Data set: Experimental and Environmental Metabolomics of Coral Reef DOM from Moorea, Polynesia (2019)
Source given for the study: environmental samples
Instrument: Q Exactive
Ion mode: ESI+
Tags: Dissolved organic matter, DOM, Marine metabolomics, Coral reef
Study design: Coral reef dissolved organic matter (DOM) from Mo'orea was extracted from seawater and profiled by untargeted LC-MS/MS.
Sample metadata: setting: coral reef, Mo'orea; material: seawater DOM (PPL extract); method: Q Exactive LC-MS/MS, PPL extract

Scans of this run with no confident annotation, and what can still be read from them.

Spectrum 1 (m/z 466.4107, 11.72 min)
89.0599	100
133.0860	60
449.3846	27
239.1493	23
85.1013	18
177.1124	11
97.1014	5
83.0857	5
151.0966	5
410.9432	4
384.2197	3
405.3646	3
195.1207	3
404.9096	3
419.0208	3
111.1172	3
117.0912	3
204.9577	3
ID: Tentatively CCCCCCCCCCCCCCCOCCOCCOCCOCCOCCO or a related isomer (C25H52O6, [M+NH4]+). Class: Organooxygen compounds.
Peak assignments: m/z 83.0857 C6H11+; m/z 85.1013 C6H13+; m/z 97.1014 C7H13+; m/z 151.0966 C6H15O4+; m/z 239.1493 C10H23O6+; m/z 449.3846 C25H53O6+ (NH3 lost)
Chance of each structure for C25H52O6 [M+NH4]+: CCCCCCCCCCCCCCCOCCOCCOCCOCCOCCO: 53%; other: 47%

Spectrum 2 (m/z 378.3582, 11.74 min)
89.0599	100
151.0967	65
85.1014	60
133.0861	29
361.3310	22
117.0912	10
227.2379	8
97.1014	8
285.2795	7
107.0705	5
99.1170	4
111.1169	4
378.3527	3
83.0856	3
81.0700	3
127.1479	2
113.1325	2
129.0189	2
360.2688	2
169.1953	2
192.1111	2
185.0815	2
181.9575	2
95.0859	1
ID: Tentatively 2-[2-(2-pentadecoxyethoxy)ethoxy]ethanol, CCCCCCCCCCCCCCCOCCOCCOCCO or a related isomer (C21H44O4, [M+NH4]+). Class: Organooxygen compounds.
Peak assignments: m/z 85.1014 C6H13+; m/z 97.1014 C7H13+; m/z 99.1170 C7H15+; m/z 107.0705 C4H11O3+; m/z 111.1169 C8H15+; m/z 117.0912 C6H13O2+; m/z 151.0967 C6H15O4+; m/z 285.2795 C18H37O2+ (C3H11NO2 lost); m/z 361.3310 C21H45O4+ (NH3 lost)
Chance of each structure for C21H44O4 [M+NH4]+: 2-[2-(2-pentadecoxyethoxy)ethoxy]ethanol, CCCCCCCCCCCCCCCOCCOCCOCCO: 65%; other: 35%

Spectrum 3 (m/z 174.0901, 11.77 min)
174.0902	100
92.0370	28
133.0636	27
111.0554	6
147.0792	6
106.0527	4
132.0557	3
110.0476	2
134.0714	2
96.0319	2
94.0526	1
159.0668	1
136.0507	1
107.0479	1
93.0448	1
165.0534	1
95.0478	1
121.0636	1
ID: Losses from the precursor: HCN to 147.0792. By mass alone: 134.0714 C7H8N3+, 132.0557 C7H6N3+. No formula scored well. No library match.

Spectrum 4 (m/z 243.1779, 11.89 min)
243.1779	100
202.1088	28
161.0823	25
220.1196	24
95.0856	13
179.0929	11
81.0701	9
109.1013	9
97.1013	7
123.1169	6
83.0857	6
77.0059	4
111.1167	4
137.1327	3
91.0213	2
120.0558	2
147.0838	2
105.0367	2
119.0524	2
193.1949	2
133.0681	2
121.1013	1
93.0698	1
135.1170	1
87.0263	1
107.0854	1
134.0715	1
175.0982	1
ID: Best ion formula, uncertain: C14H27OS+. This scan alone may not settle the call.

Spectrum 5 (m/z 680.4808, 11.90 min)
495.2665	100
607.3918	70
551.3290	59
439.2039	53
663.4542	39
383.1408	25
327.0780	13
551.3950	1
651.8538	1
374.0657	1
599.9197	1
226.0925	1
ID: [M+NH4]+ of C42H63O4P, probably Tris(2,4-di-tert-butylphenyl)phosphate, CC(C)(C)c1ccc(OP(=O)(Oc2ccc(C(C)(C)C)cc2C(C)(C)C)Oc2ccc(C(C)(C)C)cc2C(C)(C)C)c(C(C)(C)C)c1. Class: Organic phosphoric acids and derivatives.
Peak assignments: m/z 327.0780 C18H16O4P+; m/z 383.1408 C22H24O4P+; m/z 439.2039 C26H32O4P+; m/z 495.2665 C30H40O4P+; m/z 551.3290 C34H48O4P+; m/z 607.3918 C38H56O4P+ (C4H11N lost); m/z 663.4542 C42H64O4P+ (NH3 lost)
Chance of each structure for C42H63O4P [M+NH4]+: Tris(2,4-di-tert-butylphenyl)phosphate, CC(C)(C)c1ccc(OP(=O)(Oc2ccc(C(C)(C)C)cc2C(C)(C)C)Oc2ccc(C(C)(C)C)cc2C(C)(C)C)c(C(C)(C)C)c1: 84%; other: 16%

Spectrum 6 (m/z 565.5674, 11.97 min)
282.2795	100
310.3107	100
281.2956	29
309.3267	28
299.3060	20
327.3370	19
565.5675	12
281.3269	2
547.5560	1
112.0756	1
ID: [M+H]+ of C36H72N2O2; probably N-[2-(hexadecanoylamino)ethyl]octadecanamide, CCCCCCCCCCCCCCCCCC(=O)NCCNC(=O)CCCCCCCCCCCCCCC or a near isomer. Class: Fatty Acyls.
Peak assignments: m/z 281.2956 C18H37N2+; m/z 282.2795 C18H36NO+; m/z 299.3060 C18H39N2O+; m/z 309.3267 C20H41N2+; m/z 310.3107 C20H40NO+; m/z 327.3370 C20H43N2O+; m/z 565.5675 C36H73N2O2+ precursor
Chance of each structure for C36H72N2O2 [M+H]+: N-[2-(hexadecanoylamino)ethyl]octadecanamide, CCCCCCCCCCCCCCCCCC(=O)NCCNC(=O)CCCCCCCCCCCCCCC: 73%; other: 27%

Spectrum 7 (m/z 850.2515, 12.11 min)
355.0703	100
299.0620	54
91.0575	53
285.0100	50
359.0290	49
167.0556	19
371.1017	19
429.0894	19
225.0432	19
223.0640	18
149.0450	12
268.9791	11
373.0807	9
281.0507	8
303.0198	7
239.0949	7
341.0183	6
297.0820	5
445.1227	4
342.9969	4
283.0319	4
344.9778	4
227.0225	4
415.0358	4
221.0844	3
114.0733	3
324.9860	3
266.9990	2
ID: Likely siloxane background ion.

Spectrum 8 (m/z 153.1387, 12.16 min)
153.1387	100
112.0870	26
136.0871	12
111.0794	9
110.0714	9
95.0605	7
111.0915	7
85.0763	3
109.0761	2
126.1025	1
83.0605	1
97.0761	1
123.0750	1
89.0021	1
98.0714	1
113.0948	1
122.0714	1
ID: Composition C9H17N2+; not identified further. This scan alone may not settle the call.

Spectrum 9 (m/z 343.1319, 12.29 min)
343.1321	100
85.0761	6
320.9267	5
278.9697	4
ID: [M+H]+ of C18H19ClN4O, probably Clozapine N-oxide, C[N+]1([O-])CCN(C2=Nc3cc(Cl)ccc3Nc3ccccc32)CC1.

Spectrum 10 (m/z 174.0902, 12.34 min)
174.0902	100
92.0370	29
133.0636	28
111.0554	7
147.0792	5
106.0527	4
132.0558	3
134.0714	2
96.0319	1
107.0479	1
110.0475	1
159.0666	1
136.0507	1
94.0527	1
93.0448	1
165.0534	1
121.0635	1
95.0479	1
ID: Losses from the precursor: HCN to 147.0792. By mass alone: 134.0714 C7H8N3+, 132.0558 C7H6N3+. No formula scored well. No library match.

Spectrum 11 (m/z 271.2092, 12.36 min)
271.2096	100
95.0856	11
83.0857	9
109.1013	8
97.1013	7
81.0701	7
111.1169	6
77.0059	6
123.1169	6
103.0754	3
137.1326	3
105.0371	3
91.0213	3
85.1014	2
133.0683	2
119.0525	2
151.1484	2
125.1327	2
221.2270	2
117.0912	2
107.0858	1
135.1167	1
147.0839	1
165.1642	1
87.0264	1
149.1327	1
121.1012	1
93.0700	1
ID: C16H31OS+; most likely C16H30OS as [M+H]+. No structure assigned.
Peak assignments: m/z 77.0059 C2H5OS+; m/z 81.0701 C6H9+; m/z 83.0857 C6H11+; m/z 85.1014 C6H13+; m/z 87.0264 C4H7S+; m/z 91.0213 C3H7OS+; m/z 93.0700 C7H9+; m/z 95.0856 C7H11+; m/z 97.1013 C7H13+; m/z 105.0371 C4H9OS+; m/z 107.0858 C8H11+; m/z 109.1013 C8H13+; m/z 111.1169 C8H15+; m/z 119.0525 C5H11OS+; m/z 121.1012 C9H13+; m/z 123.1169 C9H15+; m/z 125.1327 C9H17+; m/z 133.0683 C6H13OS+; m/z 135.1167 C10H15+; m/z 137.1326 C10H17+; m/z 147.0839 C7H15OS+; m/z 149.1327 C11H17+; m/z 151.1484 C11H19+; m/z 165.1642 C12H21+; m/z 221.2270 C16H29+ (H2OS lost); m/z 271.2096 C16H31OS+ precursor

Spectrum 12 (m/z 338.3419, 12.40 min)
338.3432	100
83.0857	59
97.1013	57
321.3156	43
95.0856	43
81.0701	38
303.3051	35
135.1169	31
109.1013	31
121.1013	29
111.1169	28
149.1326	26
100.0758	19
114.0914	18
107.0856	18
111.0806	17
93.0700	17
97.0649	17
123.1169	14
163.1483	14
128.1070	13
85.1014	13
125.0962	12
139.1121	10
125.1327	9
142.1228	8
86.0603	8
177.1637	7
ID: C22H44NO+; most likely C22H43NO as [M+H]+. No structure assigned. Class: Fatty Acyls.
Peak assignments: m/z 81.0701 C6H9+; m/z 83.0857 C6H11+; m/z 85.1014 C6H13+; m/z 86.0603 C4H8NO+; m/z 93.0700 C7H9+; m/z 95.0856 C7H11+; m/z 97.0649 C6H9O+; m/z 97.1013 C7H13+; m/z 100.0758 C5H10NO+; m/z 107.0856 C8H11+; m/z 109.1013 C8H13+; m/z 111.0806 C7H11O+; m/z 111.1169 C8H15+; m/z 114.0914 C6H12NO+; m/z 121.1013 C9H13+; m/z 123.1169 C9H15+; m/z 125.0962 C8H13O+; m/z 125.1327 C9H17+; m/z 128.1070 C7H14NO+; m/z 135.1169 C10H15+; m/z 139.1121 C9H15O+; m/z 142.1228 C8H16NO+; m/z 149.1326 C11H17+; m/z 163.1483 C12H19+; m/z 177.1637 C13H21+; m/z 303.3051 C22H39+ (H2O + NH3 lost); m/z 321.3156 C22H41O+ (NH3 lost); m/z 338.3432 C22H44NO+ precursor

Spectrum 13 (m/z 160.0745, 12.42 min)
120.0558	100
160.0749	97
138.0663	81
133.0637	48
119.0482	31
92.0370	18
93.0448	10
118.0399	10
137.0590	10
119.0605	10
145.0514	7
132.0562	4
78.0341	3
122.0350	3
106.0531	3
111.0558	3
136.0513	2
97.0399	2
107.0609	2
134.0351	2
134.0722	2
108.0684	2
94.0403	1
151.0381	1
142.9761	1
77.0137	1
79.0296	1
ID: Losses from the precursor: HCN to 133.0637. By mass alone: 145.0514 C7H5N4+, 120.0558 C6H6N3+, 119.0605 C7H7N2+, 118.0399 C6H4N3+, 93.0448 C5H5N2+. No formula scored well. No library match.

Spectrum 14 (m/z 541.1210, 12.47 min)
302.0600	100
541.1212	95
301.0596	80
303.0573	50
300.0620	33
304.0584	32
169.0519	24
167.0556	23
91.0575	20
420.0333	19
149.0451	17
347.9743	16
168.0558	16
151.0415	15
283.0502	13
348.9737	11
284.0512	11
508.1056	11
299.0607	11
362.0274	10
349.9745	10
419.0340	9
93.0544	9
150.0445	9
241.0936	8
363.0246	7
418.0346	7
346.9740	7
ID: By mass alone: 168.0558 C10H6N3+, 93.0544 C3H9O3+. No formula scored well. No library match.

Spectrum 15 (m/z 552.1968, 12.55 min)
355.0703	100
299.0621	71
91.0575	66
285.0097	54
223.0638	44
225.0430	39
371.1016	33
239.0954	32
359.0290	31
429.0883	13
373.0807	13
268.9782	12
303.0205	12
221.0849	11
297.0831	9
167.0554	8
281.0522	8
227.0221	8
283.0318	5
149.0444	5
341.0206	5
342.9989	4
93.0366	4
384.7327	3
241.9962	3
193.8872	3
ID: Likely siloxane background ion.

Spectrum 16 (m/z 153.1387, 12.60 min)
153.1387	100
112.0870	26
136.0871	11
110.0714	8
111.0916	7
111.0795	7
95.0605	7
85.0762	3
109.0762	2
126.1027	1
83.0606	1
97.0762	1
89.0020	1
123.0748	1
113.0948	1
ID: Best ion formula, uncertain: C9H17N2+. This spectrum alone may not be enough to confirm it.

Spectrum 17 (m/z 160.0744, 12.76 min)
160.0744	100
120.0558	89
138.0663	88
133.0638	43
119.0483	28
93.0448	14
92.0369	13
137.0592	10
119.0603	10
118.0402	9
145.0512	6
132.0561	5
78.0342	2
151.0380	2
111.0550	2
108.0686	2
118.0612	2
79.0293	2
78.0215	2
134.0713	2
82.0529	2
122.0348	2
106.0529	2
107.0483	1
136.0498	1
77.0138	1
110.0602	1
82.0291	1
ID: Losses from the precursor: HCN to 133.0638. By mass alone: 145.0512 C7H5N4+, 132.0561 C7H6N3+, 120.0558 C6H6N3+, 119.0603 C7H7N2+, 118.0402 C6H4N3+, 93.0448 C5H5N2+. No formula scored well. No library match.

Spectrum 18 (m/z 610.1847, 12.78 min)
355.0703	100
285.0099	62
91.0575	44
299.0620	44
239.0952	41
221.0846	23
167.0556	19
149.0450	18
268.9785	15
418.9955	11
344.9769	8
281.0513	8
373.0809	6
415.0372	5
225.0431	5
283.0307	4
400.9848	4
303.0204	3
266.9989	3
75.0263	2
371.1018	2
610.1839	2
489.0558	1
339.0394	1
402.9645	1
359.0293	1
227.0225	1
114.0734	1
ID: Likely siloxane background ion.

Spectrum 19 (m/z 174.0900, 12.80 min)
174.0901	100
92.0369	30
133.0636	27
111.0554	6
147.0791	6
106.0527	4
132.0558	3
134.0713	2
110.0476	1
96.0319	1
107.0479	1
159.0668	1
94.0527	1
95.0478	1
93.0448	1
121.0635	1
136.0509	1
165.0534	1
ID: Losses from the precursor: HCN to 147.0791. By mass alone: 134.0713 C7H8N3+, 132.0558 C7H6N3+. No formula scored well. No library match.
